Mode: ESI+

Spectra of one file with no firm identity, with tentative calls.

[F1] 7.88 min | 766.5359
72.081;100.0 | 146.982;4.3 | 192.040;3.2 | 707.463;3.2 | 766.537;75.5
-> [M+Na]+ of C41H78NO8P; a weak lead is CCCCC=CCCCCCCCC(=O)OCC(COP(=O)(O)OCCN(C)C)OC(=O)CCCCCCCCCC=CCCCCCCCC or something close to it.
Peak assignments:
m/z 766.537 precursor
m/z 146.982 C2H5NaO4P+
m/z 72.081 C4H10N+
Structure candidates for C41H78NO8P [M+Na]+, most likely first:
CCCCC=CCCCCCCCC(=O)OCC(COP(=O)(O)OCCN(C)C)OC(=O)CCCCCCCCCC=CCCCCCCCC (0.11)
CCCCC=CCCCCCCCC(=O)OC(COC(=O)CCCCCCCCCC=CCCCCCCCC)COP(=O)(O)OCCN(C)C (0.08)
CCCCCCC=CCCCCCCCCCC(=O)OC(COC(=O)CCCCCCCC=CCCCCCC)COP(=O)(O)OCCN(C)C (0.07)
CCCCCCC=CCCCCCCCCCC(=O)OCC(COP(=O)(O)OCCN(C)C)OC(=O)CCCCCCCC=CCCCCCC (0.07)
CCCCCCC=CCCCCCCCC(=O)OC(COC(=O)CCCCCCCC=CCCCCCCCC)COP(=O)(O)OCCN(C)C (0.07)
none of these (0.60)

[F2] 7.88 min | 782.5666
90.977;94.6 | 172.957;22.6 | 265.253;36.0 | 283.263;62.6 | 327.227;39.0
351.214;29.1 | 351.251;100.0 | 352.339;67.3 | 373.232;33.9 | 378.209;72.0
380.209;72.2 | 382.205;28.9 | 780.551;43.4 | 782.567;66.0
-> Probably PC 34:1, C42H82NO8P, as [M+Na]+. A better scan would help confirm this.
Peak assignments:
m/z 782.567 precursor
m/z 351.251 C19H36NaO4+
m/z 351.214 C18H32NaO5+
m/z 283.263 C18H35O2+
m/z 265.253 C18H33O+

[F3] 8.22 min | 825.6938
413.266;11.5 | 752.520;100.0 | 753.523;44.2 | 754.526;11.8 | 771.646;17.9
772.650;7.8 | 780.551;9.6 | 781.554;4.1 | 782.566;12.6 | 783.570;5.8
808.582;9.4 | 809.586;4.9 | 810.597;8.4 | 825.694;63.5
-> Ion formula C51H94NaO6+; adduct and structure open. A better scan would help confirm this. Some main peaks are unassigned, so the spectrum may be mixed.

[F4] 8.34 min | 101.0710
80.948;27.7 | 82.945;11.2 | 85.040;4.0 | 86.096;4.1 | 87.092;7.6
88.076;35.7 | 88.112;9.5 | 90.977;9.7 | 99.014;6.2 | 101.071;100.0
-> Ion formula C4H9N2O+; adduct and structure open. A better scan would help confirm this.

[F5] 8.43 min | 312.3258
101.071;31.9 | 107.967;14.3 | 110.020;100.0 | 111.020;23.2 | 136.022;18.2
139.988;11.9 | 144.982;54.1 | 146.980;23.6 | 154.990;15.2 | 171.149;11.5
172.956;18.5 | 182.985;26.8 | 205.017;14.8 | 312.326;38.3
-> Ion formula probably C20H42NO+. The call may need more than this one scan. Some main peaks are unassigned, so the spectrum may be mixed.

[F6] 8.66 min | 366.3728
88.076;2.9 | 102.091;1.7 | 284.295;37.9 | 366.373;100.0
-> Likely N-cyclohexyloctadecanamide, CCCCCCCCCCCCCCCCCC(=O)NC1CCCCC1 or a close isomer (C24H47NO, [M+H]+). Likely class: Fatty Acyls.
Peak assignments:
m/z 366.373 precursor
m/z 284.295 C18H38NO+ loss of C6H10
m/z 102.091 C5H12NO+
m/z 88.076 C4H10NO+
Structure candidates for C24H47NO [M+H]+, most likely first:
N-cyclohexyloctadecanamide, CCCCCCCCCCCCCCCCCC(=O)NC1CCCCC1 (0.78)
none of these (0.22)

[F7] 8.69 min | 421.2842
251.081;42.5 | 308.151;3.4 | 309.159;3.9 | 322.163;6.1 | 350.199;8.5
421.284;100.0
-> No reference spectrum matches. Candidate ion formulas, none certain: C27H37N2O2+ (84% of fragment height).

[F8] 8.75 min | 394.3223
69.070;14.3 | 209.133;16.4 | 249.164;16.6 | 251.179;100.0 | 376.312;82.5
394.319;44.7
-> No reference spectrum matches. Formula: undetermined. Losses from the precursor: H2O to 376.312.

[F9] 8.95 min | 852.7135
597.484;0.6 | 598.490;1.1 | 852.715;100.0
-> Ion formula C53H96NaO6+; adduct and structure open. What was isolated is the M+1 isotope of that ion.

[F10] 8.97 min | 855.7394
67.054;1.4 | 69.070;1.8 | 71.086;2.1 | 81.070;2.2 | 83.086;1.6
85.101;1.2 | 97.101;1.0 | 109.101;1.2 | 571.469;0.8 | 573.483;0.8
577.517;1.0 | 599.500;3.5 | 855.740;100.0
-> Probably HexCer 44:2;O2, C50H95NO8, as [M+NH4]+. A better scan would help confirm this.
Peak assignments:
m/z 855.740 precursor
m/z 599.500 C34H67N2O6+
m/z 577.517 C32H69N2O6+
m/z 573.483 C32H65N2O6+
m/z 571.469 C32H63N2O6+
m/z 109.101 C8H13+
m/z 97.101 C7H13+
m/z 85.101 C6H13+
m/z 83.086 C6H11+
m/z 81.070 C6H9+
m/z 71.086 C5H11+
m/z 69.070 C5H9+
m/z 67.054 C5H7+

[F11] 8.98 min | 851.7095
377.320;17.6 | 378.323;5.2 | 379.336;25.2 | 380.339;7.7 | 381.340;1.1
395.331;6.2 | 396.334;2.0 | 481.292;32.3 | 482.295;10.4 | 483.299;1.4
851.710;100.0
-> Ion formula C53H96NaO6+; adduct and structure open. A better scan would help confirm this.

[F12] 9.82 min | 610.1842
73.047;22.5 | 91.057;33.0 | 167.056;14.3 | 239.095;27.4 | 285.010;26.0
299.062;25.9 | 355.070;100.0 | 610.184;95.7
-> Likely siloxane background ion.

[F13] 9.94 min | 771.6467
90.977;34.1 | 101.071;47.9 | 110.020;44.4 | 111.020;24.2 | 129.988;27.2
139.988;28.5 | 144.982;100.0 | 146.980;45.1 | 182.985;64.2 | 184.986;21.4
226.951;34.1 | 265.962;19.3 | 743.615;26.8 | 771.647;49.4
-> Ion formula probably C47H88NaO6+. A better scan would help confirm this. Some main peaks are unassigned, so the spectrum may be mixed.

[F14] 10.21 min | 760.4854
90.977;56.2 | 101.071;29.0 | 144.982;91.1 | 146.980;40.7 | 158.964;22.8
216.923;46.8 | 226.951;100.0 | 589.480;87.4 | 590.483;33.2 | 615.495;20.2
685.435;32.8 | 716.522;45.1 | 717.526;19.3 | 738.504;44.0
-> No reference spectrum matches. Formula: undetermined.

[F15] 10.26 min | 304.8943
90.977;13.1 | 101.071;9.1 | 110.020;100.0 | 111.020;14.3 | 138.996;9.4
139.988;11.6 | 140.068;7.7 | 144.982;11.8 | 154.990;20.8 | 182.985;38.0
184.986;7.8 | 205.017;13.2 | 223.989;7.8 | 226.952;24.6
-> Likely inorganic or metal-containing ion. A better scan would help confirm this.

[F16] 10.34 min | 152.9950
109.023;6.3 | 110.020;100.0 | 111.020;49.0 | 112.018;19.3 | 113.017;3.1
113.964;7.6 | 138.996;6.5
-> Likely inorganic or metal-containing ion. A better scan would help confirm this.

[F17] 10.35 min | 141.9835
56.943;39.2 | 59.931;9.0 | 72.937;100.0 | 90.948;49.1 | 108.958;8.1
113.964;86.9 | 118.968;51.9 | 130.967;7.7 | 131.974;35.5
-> Likely inorganic or metal-containing ion.

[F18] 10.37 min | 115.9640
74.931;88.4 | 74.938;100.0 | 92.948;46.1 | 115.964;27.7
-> Likely inorganic or metal-containing ion.

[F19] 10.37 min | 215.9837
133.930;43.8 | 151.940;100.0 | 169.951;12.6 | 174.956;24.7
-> Likely inorganic or metal-containing ion.

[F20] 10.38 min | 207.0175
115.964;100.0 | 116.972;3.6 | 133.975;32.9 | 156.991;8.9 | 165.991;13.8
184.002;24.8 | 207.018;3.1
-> Likely inorganic or metal-containing ion. A better scan would help confirm this.

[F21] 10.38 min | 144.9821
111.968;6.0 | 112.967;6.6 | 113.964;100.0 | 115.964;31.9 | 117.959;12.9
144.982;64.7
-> Likely inorganic or metal-containing ion.

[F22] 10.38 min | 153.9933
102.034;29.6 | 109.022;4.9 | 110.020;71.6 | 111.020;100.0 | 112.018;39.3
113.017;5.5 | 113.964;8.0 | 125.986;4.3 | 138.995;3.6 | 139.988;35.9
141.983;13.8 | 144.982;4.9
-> Likely inorganic or metal-containing ion. A better scan would help confirm this.

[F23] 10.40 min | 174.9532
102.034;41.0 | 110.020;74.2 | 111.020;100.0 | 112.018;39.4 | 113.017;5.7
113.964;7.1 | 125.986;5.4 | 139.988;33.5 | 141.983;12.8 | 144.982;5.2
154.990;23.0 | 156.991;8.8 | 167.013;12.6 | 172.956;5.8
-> Likely inorganic or metal-containing ion. A better scan would help confirm this.

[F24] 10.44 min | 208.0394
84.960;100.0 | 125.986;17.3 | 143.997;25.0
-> Likely inorganic or metal-containing ion.

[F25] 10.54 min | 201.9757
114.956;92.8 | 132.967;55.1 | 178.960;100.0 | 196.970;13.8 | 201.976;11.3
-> Likely inorganic or metal-containing ion.

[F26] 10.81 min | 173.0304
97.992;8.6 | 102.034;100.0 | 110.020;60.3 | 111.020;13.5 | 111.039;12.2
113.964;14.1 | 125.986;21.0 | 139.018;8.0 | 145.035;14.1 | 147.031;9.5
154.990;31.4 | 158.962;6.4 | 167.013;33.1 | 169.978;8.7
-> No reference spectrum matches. Formula: undetermined. Losses from the precursor: CO to 145.035.
